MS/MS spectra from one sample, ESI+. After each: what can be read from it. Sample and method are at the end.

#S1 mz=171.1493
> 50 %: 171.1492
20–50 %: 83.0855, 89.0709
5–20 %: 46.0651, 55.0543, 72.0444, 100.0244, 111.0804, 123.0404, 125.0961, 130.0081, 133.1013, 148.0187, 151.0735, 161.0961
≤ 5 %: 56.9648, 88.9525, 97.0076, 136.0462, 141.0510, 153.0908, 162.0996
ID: Likely formula C9H18N2O ([M+H]+, ion C9H19N2O+). (p = 0.89). Retention 4.2 min.
Peak formulas, by exact mass: 46.0651 C2H8N+; 55.0543 C4H7+; 72.0444 C3H6NO+ loss of C6H13N; 83.0855 C6H11+ loss of C3H8N2O; 89.0709 C3H9N2O+ loss of C6H10; 111.0804 C7H11O+ loss of C2H8N2; 125.0961 C8H13O+ loss of CH6N2; 171.1492 precursor

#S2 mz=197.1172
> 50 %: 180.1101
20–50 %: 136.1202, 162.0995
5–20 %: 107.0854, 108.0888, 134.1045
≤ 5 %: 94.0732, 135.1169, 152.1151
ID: The ion is C11H17O3+. This scan alone may not settle the call. Much of the strong signal is not assigned to this ion. Retention 4.2 min.

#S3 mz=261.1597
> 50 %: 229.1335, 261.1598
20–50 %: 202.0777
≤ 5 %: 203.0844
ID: Likely formula C15H20N2O2 ([M+H]+, ion C15H21N2O2+). (p = 0.85). Retention 4.1 min.
Possible structures for C15H20N2O2 [M+H]+ (probability): 0.23 COC1(OC)CCCN2CC(c3ccccc3)N=C21; 0.77 something else
Peak formulas, by exact mass: 229.1335 C14H17N2O+ loss of CH4O; 261.1598 precursor

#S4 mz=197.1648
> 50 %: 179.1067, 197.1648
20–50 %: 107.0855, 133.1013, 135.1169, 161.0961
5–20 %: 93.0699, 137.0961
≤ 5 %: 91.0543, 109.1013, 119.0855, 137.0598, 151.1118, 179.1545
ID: Best ion formula, uncertain: C11H21N2O+. Retention 4.3 min.

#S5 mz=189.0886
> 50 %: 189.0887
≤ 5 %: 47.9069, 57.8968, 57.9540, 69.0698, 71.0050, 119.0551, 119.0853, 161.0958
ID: The ion is C10H14NaO2+. This ion alone may not settle the call. Retention 4.2 min.

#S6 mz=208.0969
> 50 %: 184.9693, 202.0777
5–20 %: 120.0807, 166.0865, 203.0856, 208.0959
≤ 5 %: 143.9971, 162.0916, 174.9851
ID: Best ion formula, uncertain: C11H14NO3+. Much of the strong signal is not assigned to this ion. Retention 4.2 min.

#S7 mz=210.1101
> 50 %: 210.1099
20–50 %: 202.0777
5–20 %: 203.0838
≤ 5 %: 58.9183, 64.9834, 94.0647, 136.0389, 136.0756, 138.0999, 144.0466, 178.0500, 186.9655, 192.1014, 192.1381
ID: The ion is C9H17NNaO3+. This ion alone may not settle the call. Retention 4.3 min.

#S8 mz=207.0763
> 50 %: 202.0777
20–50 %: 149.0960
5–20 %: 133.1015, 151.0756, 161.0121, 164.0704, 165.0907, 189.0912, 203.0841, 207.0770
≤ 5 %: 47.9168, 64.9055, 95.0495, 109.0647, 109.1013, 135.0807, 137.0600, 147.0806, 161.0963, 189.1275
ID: Fragments with one fitting formula: 151.0756 C9H11O2+. Retention 4.0 min.

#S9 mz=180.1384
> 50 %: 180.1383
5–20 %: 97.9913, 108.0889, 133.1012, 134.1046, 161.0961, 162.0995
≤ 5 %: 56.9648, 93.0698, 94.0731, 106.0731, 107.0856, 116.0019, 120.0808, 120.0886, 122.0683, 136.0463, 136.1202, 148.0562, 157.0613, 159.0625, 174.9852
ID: The ion is C11H18NO+. This scan alone may not settle the call. Retention 4.2 min.

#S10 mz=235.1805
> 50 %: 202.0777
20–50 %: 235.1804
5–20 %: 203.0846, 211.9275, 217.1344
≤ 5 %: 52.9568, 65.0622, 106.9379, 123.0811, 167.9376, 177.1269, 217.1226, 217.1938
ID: Best ion formula, uncertain: C14H23N2O+. This ion alone may not settle the call. Much of the strong signal is not assigned to this ion. Retention 4.0 min.

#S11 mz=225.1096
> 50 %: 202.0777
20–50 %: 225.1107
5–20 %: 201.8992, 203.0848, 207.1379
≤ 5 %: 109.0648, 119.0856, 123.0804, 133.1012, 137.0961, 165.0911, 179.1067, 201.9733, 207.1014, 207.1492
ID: Best ion formula, uncertain: C10H18NaO4+. This spectrum alone may not be enough to confirm it. Much of the strong signal is not assigned to this ion. Retention 4.2 min.

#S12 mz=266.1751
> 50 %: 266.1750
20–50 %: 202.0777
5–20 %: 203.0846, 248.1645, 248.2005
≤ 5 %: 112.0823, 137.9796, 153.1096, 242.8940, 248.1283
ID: Best ion formula, uncertain: C15H24NO3+. Retention 4.3 min.

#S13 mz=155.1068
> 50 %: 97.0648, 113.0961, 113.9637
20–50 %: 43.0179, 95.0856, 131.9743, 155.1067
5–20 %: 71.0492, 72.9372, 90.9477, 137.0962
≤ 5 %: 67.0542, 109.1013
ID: Likely formula C9H14O2 ([M+H]+, ion C9H15O2+). (p = 0.82). Retention 4.1 min.
Possible structures for C9H14O2 [M+H]+ (probability): 0.19 non-7-ene-2,4-dione, CC=CCCC(=O)CC(C)=O; 0.11 4-methyloct-3-ene-2,7-dione, CC(=O)C=C(C)CCC(C)=O; 0.08 3-ethylideneheptane-2,6-dione, CC=C(CCC(C)=O)C(C)=O; 0.62 something else
Peak formulas, by exact mass: 43.0179 C2H3O+; 67.0542 C5H7+ loss of C4H8O2; 71.0492 C4H7O+ loss of C5H8O; 95.0856 C7H11+ loss of C2H4O2; 97.0648 C6H9O+ loss of C3H6O; 109.1013 C8H13+ loss of CH2O2; 113.0961 C7H13O+ loss of C2H2O; 137.0962 C9H13O+ loss of H2O; 155.1067 precursor

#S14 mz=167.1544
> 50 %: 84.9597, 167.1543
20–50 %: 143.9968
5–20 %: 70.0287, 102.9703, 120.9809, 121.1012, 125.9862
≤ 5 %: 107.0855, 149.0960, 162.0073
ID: Likely inorganic or metal-containing ion. This scan alone may not settle the call. (p = 0.78). Retention 4.0 min.

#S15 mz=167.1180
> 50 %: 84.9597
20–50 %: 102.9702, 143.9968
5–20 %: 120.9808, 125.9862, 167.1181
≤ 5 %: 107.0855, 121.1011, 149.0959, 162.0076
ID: Best ion formula, uncertain: C9H15N2O+. This spectrum alone may not be enough to confirm it. Retention 4.0 min.

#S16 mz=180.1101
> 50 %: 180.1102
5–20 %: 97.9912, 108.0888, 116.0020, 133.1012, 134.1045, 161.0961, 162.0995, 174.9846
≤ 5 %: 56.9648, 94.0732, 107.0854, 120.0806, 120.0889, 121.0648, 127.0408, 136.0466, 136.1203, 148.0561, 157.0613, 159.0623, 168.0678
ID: Mass differences fit H2O to 162.0995, CO2 to 136.1203, CH2O2 to 134.1045, C2H4O2 to 120.0889. Retention 4.2 min.

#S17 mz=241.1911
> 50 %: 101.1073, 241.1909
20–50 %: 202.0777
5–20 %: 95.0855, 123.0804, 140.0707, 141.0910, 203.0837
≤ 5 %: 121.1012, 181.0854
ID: Likely formula C13H24N2O2 ([M+H]+, ion C13H25N2O2+). (p = 0.87). Retention 4.0 min.
Peak formulas, by exact mass: 95.0855 C7H11+; 101.1073 C5H13N2+; 123.0804 C8H11O+; 140.0707 C7H10NO2+; 141.0910 C8H13O2+; 241.1909 precursor

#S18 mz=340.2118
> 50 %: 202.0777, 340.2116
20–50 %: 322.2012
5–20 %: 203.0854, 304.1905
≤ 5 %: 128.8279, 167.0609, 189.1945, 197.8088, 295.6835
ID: Mass differences fit H2O to 322.2012, 2 H2O to 304.1905. Candidate ion formulas, none certain: C18H30NO5+ (score 0.75, explains 30%). The first would be C18H29NO5 as [M+H]+. Assuming C18H30NO5+: fragments: 322.2012 C18H28NO4+, 304.1905 C18H26NO3+. Retention 4.0 min.

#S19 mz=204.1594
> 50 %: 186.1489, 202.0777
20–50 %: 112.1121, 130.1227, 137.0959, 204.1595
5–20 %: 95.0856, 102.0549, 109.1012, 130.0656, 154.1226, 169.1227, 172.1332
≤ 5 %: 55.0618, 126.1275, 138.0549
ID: Likely formula C10H21NO3 ([M+H]+, ion C10H22NO3+). (p = 0.90). Retention 4.0 min.
Peak formulas, by exact mass: 95.0856 C7H11+; 102.0549 C4H8NO2+; 109.1012 C8H13+ loss of C2H9NO3; 112.1121 C7H14N+ loss of C3H8O3; 126.1275 C8H16N+ loss of C2H6O3; 130.1227 C7H16NO+ loss of C3H6O2; 137.0959 C9H13O+ loss of CH9NO2; 154.1226 C9H16NO+ loss of CH6O2; 169.1227 C10H17O2+ loss of H2O + NH3; 172.1332 C9H18NO2+ loss of CH4O; 186.1489 C10H20NO2+ loss of H2O; 204.1595 precursor

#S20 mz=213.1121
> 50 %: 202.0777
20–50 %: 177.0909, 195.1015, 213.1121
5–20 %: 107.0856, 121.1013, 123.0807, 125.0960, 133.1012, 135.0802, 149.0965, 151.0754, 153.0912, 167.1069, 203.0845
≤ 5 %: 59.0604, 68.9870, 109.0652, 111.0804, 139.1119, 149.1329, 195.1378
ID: Likely formula C11H16O4 ([M+H]+, ion C11H17O4+). Retention 4.0 min.

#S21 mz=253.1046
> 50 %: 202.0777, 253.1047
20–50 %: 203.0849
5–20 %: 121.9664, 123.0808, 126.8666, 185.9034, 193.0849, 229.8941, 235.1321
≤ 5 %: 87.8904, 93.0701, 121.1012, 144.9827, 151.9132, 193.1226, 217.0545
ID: Best ion formula, uncertain: C11H18NaO5+. This ion alone may not settle the call. Much of the strong signal is not assigned to this ion. Retention 4.3 min.

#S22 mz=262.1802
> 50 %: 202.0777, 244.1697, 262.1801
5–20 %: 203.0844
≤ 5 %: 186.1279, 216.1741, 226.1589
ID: Likely formula C16H23NO2 ([M+H]+, ion C16H24NO2+). (p = 0.84). Retention 4.1 min.
Peak formulas, by exact mass: 186.1279 C13H16N+ loss of C3H8O2; 226.1589 C16H20N+ loss of 2 H2O; 244.1697 C16H22NO+ loss of H2O; 262.1801 precursor

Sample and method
Listed for the study as a whole: Synechococcus, environmental samples
Acquired on: Orbitrap Exploris 480
Method: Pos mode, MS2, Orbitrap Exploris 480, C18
Material: algal extract only
Project: DOM Interlab Ring Trial LCMS - Lab 26
Tags: LCMS, DOM, Algal, Interlab
